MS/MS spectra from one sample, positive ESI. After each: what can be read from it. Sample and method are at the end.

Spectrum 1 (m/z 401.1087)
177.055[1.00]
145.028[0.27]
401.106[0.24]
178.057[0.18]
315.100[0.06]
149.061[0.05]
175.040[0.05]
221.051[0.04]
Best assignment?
Ion C17H21O11+, likely [M+H]+ of C17H20O11; structure open. This ion alone may not settle the call. (p = 0.86). Eluted at 1.8 min.
Peaks: m/z 145.028 C9H5O2+; m/z 175.040 C10H7O3+; m/z 177.055 C10H9O3+; m/z 401.106 C17H21O11+ (precursor)

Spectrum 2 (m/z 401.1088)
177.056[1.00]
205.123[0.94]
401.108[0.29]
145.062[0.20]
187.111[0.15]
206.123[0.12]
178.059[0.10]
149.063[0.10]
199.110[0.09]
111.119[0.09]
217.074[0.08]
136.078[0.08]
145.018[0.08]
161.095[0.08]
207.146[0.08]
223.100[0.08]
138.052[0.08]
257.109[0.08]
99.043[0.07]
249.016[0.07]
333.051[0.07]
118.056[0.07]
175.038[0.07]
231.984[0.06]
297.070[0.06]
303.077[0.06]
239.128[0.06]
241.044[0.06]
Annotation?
Tentative composition C17H21O11+. A better scan would help confirm this. Some main peaks are unassigned, so the spectrum may be mixed. Eluted at 1.8 min.

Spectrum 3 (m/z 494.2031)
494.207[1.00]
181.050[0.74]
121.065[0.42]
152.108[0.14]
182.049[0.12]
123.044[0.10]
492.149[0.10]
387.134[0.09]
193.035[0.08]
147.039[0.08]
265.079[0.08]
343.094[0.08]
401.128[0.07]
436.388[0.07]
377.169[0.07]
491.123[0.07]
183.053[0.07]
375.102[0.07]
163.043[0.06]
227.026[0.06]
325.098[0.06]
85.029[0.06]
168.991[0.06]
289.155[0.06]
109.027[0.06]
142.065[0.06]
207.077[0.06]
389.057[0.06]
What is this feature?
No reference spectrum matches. No confident formula. Small ions: 152.108 C9H14NO+, 142.065 C10H8N+, 121.065 C8H9O+, 85.029 C4H5O2+. Eluted at 1.9 min.

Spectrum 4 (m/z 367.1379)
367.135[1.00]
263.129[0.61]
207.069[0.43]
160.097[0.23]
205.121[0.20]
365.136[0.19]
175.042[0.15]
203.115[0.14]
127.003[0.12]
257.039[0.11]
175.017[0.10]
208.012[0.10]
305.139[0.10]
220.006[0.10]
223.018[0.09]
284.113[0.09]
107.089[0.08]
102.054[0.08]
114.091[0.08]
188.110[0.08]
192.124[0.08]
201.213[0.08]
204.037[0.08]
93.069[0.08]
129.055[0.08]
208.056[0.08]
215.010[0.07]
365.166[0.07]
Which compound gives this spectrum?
Tentative composition C16H24NaO8+. A better scan would help confirm this. Eluted at 1.9 min.

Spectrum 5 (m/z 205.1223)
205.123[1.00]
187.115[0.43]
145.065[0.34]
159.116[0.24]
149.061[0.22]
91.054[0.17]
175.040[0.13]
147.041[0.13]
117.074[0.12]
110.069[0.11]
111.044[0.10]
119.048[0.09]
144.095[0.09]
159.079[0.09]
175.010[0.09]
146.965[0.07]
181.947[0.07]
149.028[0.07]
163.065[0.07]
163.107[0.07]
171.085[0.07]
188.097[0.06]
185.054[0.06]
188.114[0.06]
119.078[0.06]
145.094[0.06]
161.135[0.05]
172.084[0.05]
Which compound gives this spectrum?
Ion C13H17O2+, likely [M+H]+ of C13H16O2; structure open. Eluted at 1.9 min.

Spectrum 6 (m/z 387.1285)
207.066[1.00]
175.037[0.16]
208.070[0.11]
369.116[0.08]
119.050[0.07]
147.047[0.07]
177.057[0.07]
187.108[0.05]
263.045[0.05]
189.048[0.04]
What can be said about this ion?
Ion C17H23O10+, likely [M+H]+ of C17H22O10; structure open. A better scan would help confirm this. (p = 0.77). Eluted at 1.9 min.
Peaks: m/z 207.066 C11H11O4+

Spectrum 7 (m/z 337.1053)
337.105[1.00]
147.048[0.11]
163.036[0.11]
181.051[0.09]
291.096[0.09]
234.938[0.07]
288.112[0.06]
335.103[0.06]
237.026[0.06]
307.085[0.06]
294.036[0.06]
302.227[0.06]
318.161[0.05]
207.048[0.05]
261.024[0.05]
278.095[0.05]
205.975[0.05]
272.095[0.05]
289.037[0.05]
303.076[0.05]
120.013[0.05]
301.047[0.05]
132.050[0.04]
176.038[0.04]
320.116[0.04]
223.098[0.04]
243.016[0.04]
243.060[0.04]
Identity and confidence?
Tentative composition C18H18NaO5+. A better scan would help confirm this. Eluted at 1.9 min.

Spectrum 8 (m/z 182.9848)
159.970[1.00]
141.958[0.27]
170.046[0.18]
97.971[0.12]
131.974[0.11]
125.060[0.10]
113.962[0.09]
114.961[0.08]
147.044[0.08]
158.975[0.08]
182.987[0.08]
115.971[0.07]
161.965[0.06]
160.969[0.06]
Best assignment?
Reads as inorganic or metal-containing ion. (p = 0.80). Eluted at 2.0 min.

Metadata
Organism or sample type: Citrus sinensis
Instrument: maXis 4G
Preparation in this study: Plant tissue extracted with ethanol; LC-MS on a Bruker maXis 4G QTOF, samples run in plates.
Material: Budwood
Hlb disease rating: 4
Genotype: rootstock: Swingle
Health: Sick
Strain: Valencia
Study: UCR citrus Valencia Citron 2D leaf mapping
